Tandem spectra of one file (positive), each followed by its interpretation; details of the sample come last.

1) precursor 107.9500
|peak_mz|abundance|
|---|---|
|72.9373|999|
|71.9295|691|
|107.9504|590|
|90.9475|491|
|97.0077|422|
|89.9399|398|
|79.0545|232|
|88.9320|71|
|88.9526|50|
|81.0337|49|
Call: Reads as inorganic or metal-containing ion. Confidence 0.80. RT = 0.9 min

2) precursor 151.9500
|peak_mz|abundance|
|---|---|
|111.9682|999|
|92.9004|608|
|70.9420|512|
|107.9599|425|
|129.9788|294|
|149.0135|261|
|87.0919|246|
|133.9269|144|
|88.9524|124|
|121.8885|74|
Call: Reads as inorganic or metal-containing ion. Confidence 0.80. RT = 1.3 min

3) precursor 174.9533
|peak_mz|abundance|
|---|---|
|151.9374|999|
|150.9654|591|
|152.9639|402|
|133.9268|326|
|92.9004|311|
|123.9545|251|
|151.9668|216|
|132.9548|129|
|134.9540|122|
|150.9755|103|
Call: Reads as inorganic or metal-containing ion. Confidence 0.80. RT = 3.5 min

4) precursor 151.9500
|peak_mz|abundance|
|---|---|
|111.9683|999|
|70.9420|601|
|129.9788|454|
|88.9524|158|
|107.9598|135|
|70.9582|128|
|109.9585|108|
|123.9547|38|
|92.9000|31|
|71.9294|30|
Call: Reads as inorganic or metal-containing ion. Confidence 0.80. RT = 4.5 min

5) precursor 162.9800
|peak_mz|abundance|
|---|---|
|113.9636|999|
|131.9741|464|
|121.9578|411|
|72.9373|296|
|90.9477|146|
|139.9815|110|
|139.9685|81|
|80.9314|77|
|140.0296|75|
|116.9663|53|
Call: Reads as inorganic or metal-containing ion. Confidence 0.80. RT = 5.5 min

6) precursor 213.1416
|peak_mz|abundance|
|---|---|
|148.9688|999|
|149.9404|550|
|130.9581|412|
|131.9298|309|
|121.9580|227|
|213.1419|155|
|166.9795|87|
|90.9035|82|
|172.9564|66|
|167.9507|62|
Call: Reads as inorganic or metal-containing ion. Confidence 0.80. RT = 6.2 min

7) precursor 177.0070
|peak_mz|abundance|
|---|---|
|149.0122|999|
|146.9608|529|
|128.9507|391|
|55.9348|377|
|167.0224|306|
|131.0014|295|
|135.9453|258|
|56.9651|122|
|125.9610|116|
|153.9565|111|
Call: Reads as metal adduct ion. Confidence 0.85. RT = 12.5 min

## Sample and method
MS platform: Q Exactive
Study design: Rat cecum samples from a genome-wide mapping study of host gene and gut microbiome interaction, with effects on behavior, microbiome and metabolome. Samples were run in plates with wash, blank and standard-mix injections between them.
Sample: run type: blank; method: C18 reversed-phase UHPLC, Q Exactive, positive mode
Study: SEED - Rat Cecum
MassIVE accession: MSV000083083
